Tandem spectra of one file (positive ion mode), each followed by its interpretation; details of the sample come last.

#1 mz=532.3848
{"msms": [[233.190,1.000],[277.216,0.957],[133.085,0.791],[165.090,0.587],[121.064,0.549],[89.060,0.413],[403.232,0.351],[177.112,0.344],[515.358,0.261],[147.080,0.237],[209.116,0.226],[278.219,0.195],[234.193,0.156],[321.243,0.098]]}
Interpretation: [M+NH4]+ of C28H50O8, probably CC(C)(C)CC(C)(C)c1ccc(OCCOCCOCCOCCOCCOCCOCCO)cc1. RT = 6.7 min.
Candidates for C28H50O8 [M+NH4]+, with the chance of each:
- CC(C)(C)CC(C)(C)c1ccc(OCCOCCOCCOCCOCCOCCOCCO)cc1 (76%)
- something else (24%)

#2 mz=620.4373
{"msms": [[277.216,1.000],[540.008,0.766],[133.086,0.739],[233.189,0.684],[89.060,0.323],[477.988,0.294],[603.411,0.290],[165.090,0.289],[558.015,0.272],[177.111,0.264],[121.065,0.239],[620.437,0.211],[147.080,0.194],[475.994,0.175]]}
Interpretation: [M+NH4]+ of C32H58O10; best candidate, uncertain: Igepal CA, CC(C)(C)CC(C)(C)c1ccc(OCCOCCOCCOCCOCCOCCOCCOCCOCCO)cc1. Likely class: Benzene and substituted derivatives. RT = 6.7 min.
Candidates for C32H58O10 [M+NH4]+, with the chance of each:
- Igepal CA, CC(C)(C)CC(C)(C)c1ccc(OCCOCCOCCOCCOCCOCCOCCOCCOCCO)cc1 (51%)
- CCCCCCCCc1ccc(OCCOCCOCCOCCOCCOCCOCCOCCOCCO)cc1 (13%)
- CC(C)CCCCCc1ccc(OCCOCCOCCOCCOCCOCCOCCOCCOCCO)cc1 (4%)
- something else (32%)

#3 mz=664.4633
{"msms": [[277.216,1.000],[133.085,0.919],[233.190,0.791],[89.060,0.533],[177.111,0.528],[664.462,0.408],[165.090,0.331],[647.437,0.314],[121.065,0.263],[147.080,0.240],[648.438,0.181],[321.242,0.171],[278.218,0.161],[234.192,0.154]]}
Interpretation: Tentatively Oxtoxynol-10, CC(C)(C)CC(C)(C)c1ccc(OCCOCCOCCOCCOCCOCCOCCOCCOCCOCCO)cc1 or a related isomer (C34H62O11, [M+NH4]+). RT = 6.7 min.
Candidates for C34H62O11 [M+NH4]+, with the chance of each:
- Oxtoxynol-10, CC(C)(C)CC(C)(C)c1ccc(OCCOCCOCCOCCOCCOCCOCCOCCOCCOCCO)cc1 (42%)
- CCCCCCCCc1ccc(OCCOCCOCCOCCOCCOCCOCCOCCOCCOCCO)cc1 (10%)
- CCCCCC(C)(C)c1ccc(OCCOCCOCCOCCOCCOCCOCCOCCOCCOCCO)cc1 (4%)
- something else (44%)

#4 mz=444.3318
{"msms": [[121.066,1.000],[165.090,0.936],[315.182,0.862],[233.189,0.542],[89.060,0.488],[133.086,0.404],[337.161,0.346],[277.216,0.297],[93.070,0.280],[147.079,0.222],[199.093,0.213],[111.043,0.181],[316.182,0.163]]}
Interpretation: Composition C24H46NO6+; not identified further. This scan alone may not settle the call. RT = 6.8 min

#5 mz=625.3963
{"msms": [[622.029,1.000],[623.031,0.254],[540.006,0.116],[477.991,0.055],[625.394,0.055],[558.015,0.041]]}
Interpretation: Ion formula probably C34H57O10+. This spectrum alone may not be enough to confirm it. Much of the strong signal is not assigned to this ion. RT = 6.8 min

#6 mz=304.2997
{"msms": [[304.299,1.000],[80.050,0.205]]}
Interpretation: Composition C21H38N+; not identified further. Likely class: Pyridines and derivatives. This scan alone may not settle the call. RT = 6.9 min

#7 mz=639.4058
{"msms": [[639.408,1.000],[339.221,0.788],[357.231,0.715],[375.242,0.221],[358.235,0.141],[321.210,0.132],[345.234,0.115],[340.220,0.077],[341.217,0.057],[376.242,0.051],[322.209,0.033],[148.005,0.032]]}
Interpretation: Composition C33H60NaO10+; not identified further. Another ion of the same compound would help confirm this. Much of the strong signal is not assigned to this ion. RT = 7.0 min

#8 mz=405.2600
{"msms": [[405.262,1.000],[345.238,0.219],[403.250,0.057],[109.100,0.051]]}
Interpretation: Ion formula probably C22H38NaO5+. RT = 7.2 min.
Candidates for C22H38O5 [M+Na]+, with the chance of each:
- CC(=O)OCC(=CCCC(C)=CCO)CCCC(C)C1CC(O)C(C)(C)O1 (4%)
- CC(=O)OC1(C)CCC(C(C)C)C2C3OC(C21)C(C)(O)CCCCC3(C)O (3%)
- CC(=O)OCC(=CCCC(C)=CCO)CCC(O)C1(C)CCC(C(C)C)O1 (in silico) (3%)
- something else (90%)

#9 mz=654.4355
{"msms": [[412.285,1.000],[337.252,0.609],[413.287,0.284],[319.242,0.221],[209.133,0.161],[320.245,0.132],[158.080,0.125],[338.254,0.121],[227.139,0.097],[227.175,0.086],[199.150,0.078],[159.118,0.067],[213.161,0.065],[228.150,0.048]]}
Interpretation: Ion formula probably C39H60NO7+. RT = 7.3 min

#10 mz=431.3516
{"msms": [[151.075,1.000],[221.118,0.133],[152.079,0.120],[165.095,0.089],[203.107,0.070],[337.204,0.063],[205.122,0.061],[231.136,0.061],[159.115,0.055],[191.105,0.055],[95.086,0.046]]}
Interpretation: Likely formula C28H46O3 ([M+H]+, ion C28H47O3+). RT = 7.4 min.
Candidates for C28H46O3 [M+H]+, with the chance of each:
- Cc1c(O)cc2c(c1C)OC(C)(C(=O)CCC(C)CCCC(C)CCCC(C)C)CC2 (in silico) (8%)
- Cc1c(O)cc2c(c1C)OC(C)(CCCC(C)CCCC(C)CCCC(C)C)CC2=O (4%)
- something else (88%)

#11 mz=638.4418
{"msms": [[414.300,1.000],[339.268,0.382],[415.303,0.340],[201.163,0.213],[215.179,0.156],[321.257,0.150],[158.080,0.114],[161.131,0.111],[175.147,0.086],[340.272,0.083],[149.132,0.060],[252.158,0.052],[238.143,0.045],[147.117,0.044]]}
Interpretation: Likely formula C39H59NO6 ([M+H]+, ion C39H60NO6+). RT = 8.0 min.
Candidates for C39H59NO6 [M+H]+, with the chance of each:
- CC(C)Cc1ccc(C(C)C(=O)OC2CCC3(C)C(C2)CC(O)C2C3CCC3(C)C(C(C)CCC(=O)NCC(=O)O)CCC23)cc1 (in silico) (14%)
- CC(C)Cc1ccc(C(C)C(=O)OC2CC3CC(O)CCC3(C)C3CCC4(C)C(C(C)CCC(=O)NCC(=O)O)CCC4C23)cc1 (in silico) (4%)
- something else (82%)

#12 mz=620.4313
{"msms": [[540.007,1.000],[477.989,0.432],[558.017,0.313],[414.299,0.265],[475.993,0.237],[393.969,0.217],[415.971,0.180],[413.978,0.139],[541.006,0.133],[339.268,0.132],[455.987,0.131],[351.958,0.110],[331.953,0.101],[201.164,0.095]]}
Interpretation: Ion formula probably C39H58NO5+. Another ion of the same compound would help confirm this. Much of the strong signal is not assigned to this ion. RT = 8.1 min

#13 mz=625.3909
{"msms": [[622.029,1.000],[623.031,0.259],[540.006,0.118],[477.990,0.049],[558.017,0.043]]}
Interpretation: Ion formula probably C34H57O10+. This spectrum alone may not be enough to confirm it. Much of the strong signal is not assigned to this ion. RT = 8.5 min

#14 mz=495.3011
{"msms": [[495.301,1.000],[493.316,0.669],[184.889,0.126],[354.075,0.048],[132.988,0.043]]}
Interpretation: Ion formula probably C33H39N2O2+. This scan alone may not settle the call. RT = 9.0 min

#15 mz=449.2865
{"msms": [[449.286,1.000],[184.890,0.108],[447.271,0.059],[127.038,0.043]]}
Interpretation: Ion formula probably C24H42NaO6+. Another ion of the same compound would help confirm this. RT = 9.2 min

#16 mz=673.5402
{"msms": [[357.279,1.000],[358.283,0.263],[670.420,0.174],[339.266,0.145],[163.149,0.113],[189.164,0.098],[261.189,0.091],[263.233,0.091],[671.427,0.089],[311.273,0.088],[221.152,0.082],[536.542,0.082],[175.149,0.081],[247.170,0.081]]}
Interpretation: Ion formula probably C42H73O6+. RT = 9.3 min.
Candidates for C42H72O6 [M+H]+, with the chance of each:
- CCCCCCC(O)CC=CCCCCCCCC(=O)OC1CCC2(C)C(CCC3C2CC(O)C2(C)C(C(C)CCC(=O)O)CCC32)C1 (in silico) (7%)
- CCCCCCC(O)CC=CCCCCCCCC(=O)OC1CCC2(C)C(C1)CC(O)C1C2CCC2(C)C(C(C)CCC(=O)O)CCC12 (in silico) (4%)
- something else (89%)

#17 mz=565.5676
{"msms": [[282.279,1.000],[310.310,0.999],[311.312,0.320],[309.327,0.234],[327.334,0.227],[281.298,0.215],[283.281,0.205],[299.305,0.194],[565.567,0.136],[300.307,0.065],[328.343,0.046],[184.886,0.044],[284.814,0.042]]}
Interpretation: [M+H]+ of C36H72N2O2; probably N-[2-(hexadecanoylamino)ethyl]octadecanamide, CCCCCCCCCCCCCCCCCC(=O)NCCNC(=O)CCCCCCCCCCCCCCC or a near isomer. Likely class: Fatty Acyls. RT = 9.4 min.
Candidates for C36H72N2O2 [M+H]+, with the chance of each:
- N-[2-(hexadecanoylamino)ethyl]octadecanamide, CCCCCCCCCCCCCCCCCC(=O)NCCNC(=O)CCCCCCCCCCCCCCC (73%)
- something else (27%)

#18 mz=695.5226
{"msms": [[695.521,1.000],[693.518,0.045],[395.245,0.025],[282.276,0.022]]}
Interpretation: Ion formula probably C42H72NaO6+. This scan alone may not settle the call. RT = 9.4 min

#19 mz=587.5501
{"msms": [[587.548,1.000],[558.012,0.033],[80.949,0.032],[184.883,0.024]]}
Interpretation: Composition C36H72N2NaO2+; not identified further. Another ion of the same compound would help confirm this. RT = 9.4 min

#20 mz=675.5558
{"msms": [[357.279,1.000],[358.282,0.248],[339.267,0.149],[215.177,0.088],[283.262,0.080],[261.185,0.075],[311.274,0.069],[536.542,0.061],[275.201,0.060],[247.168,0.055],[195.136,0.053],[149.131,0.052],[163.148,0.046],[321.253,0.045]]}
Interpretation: Likely formula C42H74O6 ([M+H]+, ion C42H75O6+). RT = 9.6 min.
Candidates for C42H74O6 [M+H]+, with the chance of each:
- CCCCCCC(O)CCCCCCCCCCC(=O)OC1CCC2(C)C(CCC3C2CC(O)C2(C)C(C(C)CCC(=O)O)CCC32)C1 (in silico) (8%)
- CCCCCCC(O)CCCCCCCCCCC(=O)OC1CCC2(C)C(C1)CC(O)C1C2CCC2(C)C(C(C)CCC(=O)O)CCC12 (in silico) (6%)
- something else (86%)

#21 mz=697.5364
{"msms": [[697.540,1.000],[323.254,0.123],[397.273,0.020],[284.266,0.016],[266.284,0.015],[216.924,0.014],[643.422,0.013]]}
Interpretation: Ion formula probably C44H73O6+. This scan alone may not settle the call. RT = 9.6 min

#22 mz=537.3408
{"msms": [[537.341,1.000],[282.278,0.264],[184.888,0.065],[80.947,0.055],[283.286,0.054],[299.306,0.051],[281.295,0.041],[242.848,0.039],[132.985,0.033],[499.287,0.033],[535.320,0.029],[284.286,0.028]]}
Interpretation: Ion formula probably C28H50NaO8+. Another ion of the same compound would help confirm this. RT = 9.8 min

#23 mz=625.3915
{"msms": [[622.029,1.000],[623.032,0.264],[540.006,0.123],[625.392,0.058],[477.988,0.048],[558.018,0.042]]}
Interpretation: Ion formula probably C32H58NaO10+. Another ion of the same compound would help confirm this. Much of the strong signal is not assigned to this ion. RT = 9.8 min

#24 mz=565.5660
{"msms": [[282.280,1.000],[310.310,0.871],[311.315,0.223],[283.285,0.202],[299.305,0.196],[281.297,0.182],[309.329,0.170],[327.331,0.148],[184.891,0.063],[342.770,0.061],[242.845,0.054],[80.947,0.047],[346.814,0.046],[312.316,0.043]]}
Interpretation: Ion formula probably C36H73N2O2+. This spectrum alone may not be enough to confirm it. RT = 9.9 min

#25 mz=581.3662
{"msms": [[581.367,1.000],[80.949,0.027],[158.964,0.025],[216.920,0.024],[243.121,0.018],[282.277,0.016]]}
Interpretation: Ion formula probably C30H54NaO9+. Another ion of the same compound would help confirm this. RT = 10.4 min

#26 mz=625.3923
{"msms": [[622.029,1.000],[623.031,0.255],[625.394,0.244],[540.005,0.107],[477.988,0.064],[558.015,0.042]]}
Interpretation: Ion formula probably C32H58NaO10+. Another ion of the same compound would help confirm this. Much of the strong signal is not assigned to this ion. RT = 10.6 min

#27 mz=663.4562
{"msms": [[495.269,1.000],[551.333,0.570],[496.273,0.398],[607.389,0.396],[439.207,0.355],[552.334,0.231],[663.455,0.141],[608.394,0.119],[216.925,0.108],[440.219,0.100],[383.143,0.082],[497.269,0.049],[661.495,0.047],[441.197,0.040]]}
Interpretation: [M+H]+ of C42H63O4P, probably Tris(2,4-di-tert-butylphenyl)phosphate, CC(C)(C)c1ccc(OP(=O)(Oc2ccc(C(C)(C)C)cc2C(C)(C)C)Oc2ccc(C(C)(C)C)cc2C(C)(C)C)c(C(C)(C)C)c1. RT = 10.9 min

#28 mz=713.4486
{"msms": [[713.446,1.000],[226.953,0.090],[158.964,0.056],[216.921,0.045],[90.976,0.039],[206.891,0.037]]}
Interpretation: Ion formula probably C37H62N4NaO8+. This scan alone may not settle the call. RT = 11.0 min.
Candidates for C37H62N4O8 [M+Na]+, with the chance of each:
- Veraguamide G, C=CCCCC1OC(=O)C(C(C)C)N(C)C(=O)C2CCCN2C(=O)C(C(C)CC)OC(=O)C(C(C)C)N(C)C(=O)C(C(C)C)N=C(O)C1C (23%)
- something else (77%)

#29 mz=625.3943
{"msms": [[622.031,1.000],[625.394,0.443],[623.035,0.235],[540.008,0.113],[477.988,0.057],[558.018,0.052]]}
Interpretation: Ion formula probably C34H57O10+. This spectrum alone may not be enough to confirm it. Much of the strong signal is not assigned to this ion. RT = 11.1 min

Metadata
Source: Homo sapiens
Instrument: maXis
Preparation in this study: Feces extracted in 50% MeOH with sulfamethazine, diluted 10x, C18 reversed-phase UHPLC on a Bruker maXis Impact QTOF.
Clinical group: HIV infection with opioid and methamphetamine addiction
Treatment: with buffer
Method: C18 RP-UHPLC, Bruker maXis Impact
Material: feces
Extract: 50% methanol
Dataset: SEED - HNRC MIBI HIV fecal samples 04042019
Tags: CMI, SEED, HIV, fecal, Human
